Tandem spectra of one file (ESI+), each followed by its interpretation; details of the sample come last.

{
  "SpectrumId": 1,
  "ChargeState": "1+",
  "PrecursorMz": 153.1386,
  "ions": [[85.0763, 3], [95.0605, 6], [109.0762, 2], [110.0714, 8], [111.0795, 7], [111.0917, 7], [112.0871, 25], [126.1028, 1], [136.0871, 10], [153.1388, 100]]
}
Tentative composition C9H17N2+. This spectrum alone may not be enough to confirm it. Eluted at 12.0 min.

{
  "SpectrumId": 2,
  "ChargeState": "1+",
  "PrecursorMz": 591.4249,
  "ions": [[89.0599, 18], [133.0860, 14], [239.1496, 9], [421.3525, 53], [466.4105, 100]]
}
Small ions: 133.0860 C6H13O3+, 89.0599 C4H9O2+. Commonly read as 89.0599 (polyethylene glycol unit), though other structures fit. No formula scored well. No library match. Eluted at 11.6 min.

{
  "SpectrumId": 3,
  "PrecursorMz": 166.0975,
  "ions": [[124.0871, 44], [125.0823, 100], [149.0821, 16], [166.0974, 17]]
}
Likely formula C8H11N3O ([M+H]+, ion C8H12N3O+). Eluted at 11.7 min.

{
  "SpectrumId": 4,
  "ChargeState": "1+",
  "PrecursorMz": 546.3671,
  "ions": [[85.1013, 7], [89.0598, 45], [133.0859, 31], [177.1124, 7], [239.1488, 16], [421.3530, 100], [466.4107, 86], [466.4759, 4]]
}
Neutral losses: SO3 to 466.4107. Small ions: 133.0859 C6H13O3+, 89.0598 C4H9O2+, 85.1013 C6H13+. Commonly read as 133.0859 (polyethylene glycol unit), 89.0598 (polyethylene glycol unit), though other structures fit. No formula scored well. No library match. Eluted at 11.6 min.

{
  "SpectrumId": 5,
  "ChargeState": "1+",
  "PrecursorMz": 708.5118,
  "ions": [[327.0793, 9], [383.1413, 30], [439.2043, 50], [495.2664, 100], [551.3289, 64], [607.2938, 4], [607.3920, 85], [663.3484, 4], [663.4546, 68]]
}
Reads as siloxane background ion. This scan alone may not settle the call. Eluted at 11.8 min.

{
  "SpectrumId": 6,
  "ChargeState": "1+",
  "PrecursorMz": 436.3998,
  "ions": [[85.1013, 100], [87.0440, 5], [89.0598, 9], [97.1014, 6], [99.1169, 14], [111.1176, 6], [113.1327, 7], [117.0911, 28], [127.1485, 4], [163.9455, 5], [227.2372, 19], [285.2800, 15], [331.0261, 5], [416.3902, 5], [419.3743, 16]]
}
[M+NH4]+ of C24H50O5; a weak lead is 2-[2-[2-(2-hexadecoxyethoxy)ethoxy]ethoxy]ethanol, CCCCCCCCCCCCCCCCOCCOCCOCCOCCO or something close to it. Class: Organooxygen compounds. Eluted at 12.0 min.
Candidates for C24H50O5 [M+NH4]+, with the chance of each: 2-[2-[2-(2-hexadecoxyethoxy)ethoxy]ethoxy]ethanol, CCCCCCCCCCCCCCCCOCCOCCOCCOCCO: 43% | CCCCCCCCCCCCOCC(C)OCC(C)OCC(C)OCC(C)O: 8% | CCCCCCCCCCCCCCCOCC(C)OCCOCCOCCO (in silico): 3% | not listed: 46%
Peaks: 85.1013 C6H13+ | 87.0440 C4H7O2+ | 97.1014 C7H13+ | 99.1169 C7H15+ | 111.1176 C8H15+ | 113.1327 C8H17+ | 117.0911 C6H13O2+ | 127.1485 C9H19+ | 227.2372 C15H31O+ | 419.3743 C24H51O5+ (NH3 lost)

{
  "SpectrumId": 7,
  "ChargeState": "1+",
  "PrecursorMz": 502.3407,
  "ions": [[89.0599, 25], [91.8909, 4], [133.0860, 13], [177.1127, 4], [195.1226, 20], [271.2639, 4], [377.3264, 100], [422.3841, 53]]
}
Tentative composition C23H52NO8S+. This spectrum alone may not be enough to confirm it. Eluted at 11.4 min.
Candidates for C23H48O8S [M+NH4]+, with the chance of each: CCCCCCCCCCCCCCCOCCOCCOCCOCCOS(=O)(=O)O: 28% | not listed: 72%
Peaks: 89.0599 C4H9O2+ | 133.0860 C6H13O3+ | 177.1127 C8H17O4+ | 195.1226 C8H19O5+ | 271.2639 C17H35O2+ | 377.3264 C21H45O5+

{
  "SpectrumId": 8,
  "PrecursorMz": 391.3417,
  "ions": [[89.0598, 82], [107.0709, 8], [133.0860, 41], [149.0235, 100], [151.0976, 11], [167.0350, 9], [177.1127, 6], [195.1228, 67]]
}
Composition C22H47O5+; not identified further. Class: Organooxygen compounds. Eluted at 11.4 min.
Peaks: 107.0709 C4H11O3+ | 151.0976 C6H15O4+ | 195.1228 C8H19O5+

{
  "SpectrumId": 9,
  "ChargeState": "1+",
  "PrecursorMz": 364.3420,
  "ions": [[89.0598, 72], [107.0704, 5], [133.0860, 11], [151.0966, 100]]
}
[M+NH4]+ of C20H42O4; a weak lead is 2-[2-(2-tetradecoxyethoxy)ethoxy]ethanol, CCCCCCCCCCCCCCOCCOCCOCCO or something close to it. Class: Organooxygen compounds. Eluted at 11.4 min.
Candidates for C20H42O4 [M+NH4]+, with the chance of each: 2-[2-(2-tetradecoxyethoxy)ethoxy]ethanol, CCCCCCCCCCCCCCOCCOCCOCCO: 60% | not listed: 40%
Peaks: 107.0704 C4H11O3+ | 151.0966 C6H15O4+

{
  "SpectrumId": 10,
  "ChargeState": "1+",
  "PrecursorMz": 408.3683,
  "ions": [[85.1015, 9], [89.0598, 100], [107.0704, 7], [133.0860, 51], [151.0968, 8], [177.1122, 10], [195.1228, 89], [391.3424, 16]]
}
[M+NH4]+ of C22H46O5; a weak lead is 2-[2-[2-(2-tetradecoxyethoxy)ethoxy]ethoxy]ethanol, CCCCCCCCCCCCCCOCCOCCOCCOCCO or something close to it. Class: Organooxygen compounds. Eluted at 11.5 min.
Candidates for C22H46O5 [M+NH4]+, with the chance of each: 2-[2-[2-(2-tetradecoxyethoxy)ethoxy]ethoxy]ethanol, CCCCCCCCCCCCCCOCCOCCOCCOCCO: 64% | not listed: 36%
Peaks: 85.1015 C6H13+ | 107.0704 C4H11O3+ | 151.0968 C6H15O4+ | 195.1228 C8H19O5+ | 391.3424 C22H47O5+ (NH3 lost)

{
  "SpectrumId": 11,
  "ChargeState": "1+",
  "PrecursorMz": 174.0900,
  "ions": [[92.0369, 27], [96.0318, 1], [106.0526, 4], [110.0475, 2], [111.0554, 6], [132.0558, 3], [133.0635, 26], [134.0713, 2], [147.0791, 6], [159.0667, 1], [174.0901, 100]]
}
Neutral losses: HCN to 147.0791. Small ions: 134.0713 C7H8N3+, 132.0558 C7H6N3+. No formula scored well. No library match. Eluted at 11.6 min.

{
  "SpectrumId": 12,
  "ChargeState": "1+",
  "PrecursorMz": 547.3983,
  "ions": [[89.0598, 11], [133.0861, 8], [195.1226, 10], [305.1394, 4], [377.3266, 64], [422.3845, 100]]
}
Small ions: 133.0861 C6H13O3+, 89.0598 C4H9O2+. No formula scored well. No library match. Eluted at 11.4 min.

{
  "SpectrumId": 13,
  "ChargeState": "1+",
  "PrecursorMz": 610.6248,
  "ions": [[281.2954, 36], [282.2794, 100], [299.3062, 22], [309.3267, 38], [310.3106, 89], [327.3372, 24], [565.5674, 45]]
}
Tentative composition C38H80N3O2+. This ion alone may not settle the call. Eluted at 12.0 min.
Peaks: 281.2954 C18H37N2+ | 282.2794 C18H36NO+ | 299.3062 C18H39N2O+ | 309.3267 C20H41N2+ | 310.3106 C20H40NO+ | 327.3372 C20H43N2O+ | 565.5674 C36H73N2O2+ (C2H7N lost)

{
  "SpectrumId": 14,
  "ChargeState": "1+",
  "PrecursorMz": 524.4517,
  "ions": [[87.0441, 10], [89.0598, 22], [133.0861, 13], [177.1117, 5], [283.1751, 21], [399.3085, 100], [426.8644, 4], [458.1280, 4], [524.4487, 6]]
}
Tentative composition C28H62NO7+. Much of the strong signal is not assigned to this ion. Eluted at 11.4 min.

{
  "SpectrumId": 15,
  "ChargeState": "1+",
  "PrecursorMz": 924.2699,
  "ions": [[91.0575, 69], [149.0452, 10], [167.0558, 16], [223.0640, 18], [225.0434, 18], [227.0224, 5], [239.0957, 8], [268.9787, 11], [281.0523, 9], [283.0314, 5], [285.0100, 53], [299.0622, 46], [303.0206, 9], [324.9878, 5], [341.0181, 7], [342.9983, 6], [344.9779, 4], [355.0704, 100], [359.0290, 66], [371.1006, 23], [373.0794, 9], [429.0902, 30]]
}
Reads as siloxane background ion. Eluted at 12.1 min.

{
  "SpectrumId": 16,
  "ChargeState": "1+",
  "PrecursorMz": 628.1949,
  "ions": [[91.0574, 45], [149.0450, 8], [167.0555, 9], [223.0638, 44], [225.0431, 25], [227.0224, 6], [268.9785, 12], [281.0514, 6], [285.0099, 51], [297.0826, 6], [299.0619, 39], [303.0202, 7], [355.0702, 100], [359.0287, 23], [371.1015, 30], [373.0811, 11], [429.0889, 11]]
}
Reads as siloxane background ion. Eluted at 11.6 min.

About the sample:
MS platform: Q Exactive
Study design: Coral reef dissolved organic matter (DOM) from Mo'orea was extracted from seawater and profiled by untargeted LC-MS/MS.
Run type: blank
Method: Q Exactive LC-MS/MS, PPL extract
Project: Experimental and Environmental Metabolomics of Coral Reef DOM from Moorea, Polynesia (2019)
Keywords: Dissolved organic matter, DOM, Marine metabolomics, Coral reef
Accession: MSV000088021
